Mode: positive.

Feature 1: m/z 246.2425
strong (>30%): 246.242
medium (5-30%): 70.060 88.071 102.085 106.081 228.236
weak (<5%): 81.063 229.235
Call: Composition C14H32NO2+; not identified further. A better scan would help confirm this. Eluted at 323 s.

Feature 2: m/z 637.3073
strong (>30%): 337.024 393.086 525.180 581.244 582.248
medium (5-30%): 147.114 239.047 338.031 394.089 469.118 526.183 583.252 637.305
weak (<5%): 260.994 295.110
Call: Best ion formula, uncertain: C33H51O8P2+. (p = 0.58). Eluted at 594 s.
Peaks:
- 393.086: C15H23O8P2+
- 469.118: C21H27O8P2+ (C12H24 lost)
- 525.180: C25H35O8P2+ (C8H16 lost)
- 581.244: C29H43O8P2+ (C4H8 lost)
- 637.305: C33H51O8P2+ (precursor)
Structure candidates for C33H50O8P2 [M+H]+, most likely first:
- 44% CC(C)(C)c1ccc(OP2(=O)OCC3(CO2)COP(=O)(Oc2ccc(C(C)(C)C)cc2C(C)(C)C)OC3)c(C(C)(C)C)c1
- 56% something else

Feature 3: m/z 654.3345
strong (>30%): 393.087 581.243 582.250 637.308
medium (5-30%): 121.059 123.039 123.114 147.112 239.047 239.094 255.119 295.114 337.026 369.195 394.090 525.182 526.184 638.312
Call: Precursor loses NH3 to 637.308. Eluted at 594 s.

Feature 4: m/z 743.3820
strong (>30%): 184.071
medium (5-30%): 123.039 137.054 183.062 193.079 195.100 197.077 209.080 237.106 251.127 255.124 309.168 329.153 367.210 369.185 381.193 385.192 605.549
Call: Unassigned. Eluted at 696 s.

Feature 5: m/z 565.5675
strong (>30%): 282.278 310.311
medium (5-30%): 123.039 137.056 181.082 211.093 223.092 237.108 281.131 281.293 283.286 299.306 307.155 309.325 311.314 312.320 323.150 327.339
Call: [M+H]+ of C36H72N2O2; a weak lead is N-[2-(hexadecanoylamino)ethyl]octadecanamide, CCCCCCCCCCCCCCCCCC(=O)NCCNC(=O)CCCCCCCCCCCCCCC or something close to it. A better scan would help confirm this. (p = 0.69). Eluted at 718 s.
Peaks:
- 281.293: C18H37N2+
- 282.278: C18H36NO+
- 299.306: C18H39N2O+
- 309.325: C20H41N2+
- 310.311: C20H40NO+
- 327.339: C20H43N2O+
Structure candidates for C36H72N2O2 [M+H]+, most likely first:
- 69% N-[2-(hexadecanoylamino)ethyl]octadecanamide, CCCCCCCCCCCCCCCCCC(=O)NCCNC(=O)CCCCCCCCCCCCCCC
- 31% something else

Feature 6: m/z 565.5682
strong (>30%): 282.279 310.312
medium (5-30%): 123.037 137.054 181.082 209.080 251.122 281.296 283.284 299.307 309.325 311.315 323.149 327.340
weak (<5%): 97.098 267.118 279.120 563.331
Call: [M+H]+ of C36H72N2O2; a weak lead is N-[2-(hexadecanoylamino)ethyl]octadecanamide, CCCCCCCCCCCCCCCCCC(=O)NCCNC(=O)CCCCCCCCCCCCCCC or something close to it. A better scan would help confirm this. (p = 0.69). Eluted at 720 s.
Peaks:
- 281.296: C18H37N2+
- 282.279: C18H36NO+
- 299.307: C18H39N2O+
- 309.325: C20H41N2+
- 310.312: C20H40NO+
Structure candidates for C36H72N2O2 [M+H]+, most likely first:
- 69% N-[2-(hexadecanoylamino)ethyl]octadecanamide, CCCCCCCCCCCCCCCCCC(=O)NCCNC(=O)CCCCCCCCCCCCCCC
- 31% something else

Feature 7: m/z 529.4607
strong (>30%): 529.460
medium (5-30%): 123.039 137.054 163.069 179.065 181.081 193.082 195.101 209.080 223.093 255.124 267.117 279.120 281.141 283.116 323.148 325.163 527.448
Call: Best ion formula, uncertain: C33H62NaO3+. Another ion of the same compound would help confirm this. Eluted at 722 s.

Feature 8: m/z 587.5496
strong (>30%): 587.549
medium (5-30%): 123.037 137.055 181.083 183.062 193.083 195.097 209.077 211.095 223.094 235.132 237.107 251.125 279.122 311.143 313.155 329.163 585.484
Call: Best ion formula, uncertain: C36H72N2NaO2+. Another ion of the same compound would help confirm this. Eluted at 724 s.

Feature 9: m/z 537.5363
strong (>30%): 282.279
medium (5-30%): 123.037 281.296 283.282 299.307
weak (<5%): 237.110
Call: [M+H]+ of C34H68N2O2; a weak lead is N-[2-(hexadecanoylamino)ethyl]hexadecanamide, CCCCCCCCCCCCCCCC(=O)NCCNC(=O)CCCCCCCCCCCCCCC or something close to it. Likely class: Fatty Acyls. (p = 0.69). Eluted at 814 s.
Peaks:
- 281.296: C18H37N2+
- 282.279: C18H36NO+
- 299.307: C18H39N2O+
Structure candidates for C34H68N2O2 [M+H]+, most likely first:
- 69% N-[2-(hexadecanoylamino)ethyl]hexadecanamide, CCCCCCCCCCCCCCCC(=O)NCCNC(=O)CCCCCCCCCCCCCCC
- 31% something else

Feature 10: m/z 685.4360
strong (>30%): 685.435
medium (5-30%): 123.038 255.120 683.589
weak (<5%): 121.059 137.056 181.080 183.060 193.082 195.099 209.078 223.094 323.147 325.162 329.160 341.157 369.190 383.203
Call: Best ion formula, uncertain: C42H63NaO4P+. Another ion of the same compound would help confirm this. Eluted at 822 s.

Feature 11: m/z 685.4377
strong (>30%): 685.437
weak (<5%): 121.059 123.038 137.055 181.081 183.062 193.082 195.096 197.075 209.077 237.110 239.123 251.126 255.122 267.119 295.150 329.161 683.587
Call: Best ion formula, uncertain: C42H63NaO4P+. Another ion of the same compound would help confirm this. Eluted at 823 s.

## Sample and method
Source: Homo sapiens
MS platform: maXis
Extract: ethyl acetate and methanol
Clinical group: cystic fibrosis
Material: sputum
Method: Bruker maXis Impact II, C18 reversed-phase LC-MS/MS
Project: Longitudinal CF Sputum Samples
Tags: Cystic Fibrosis
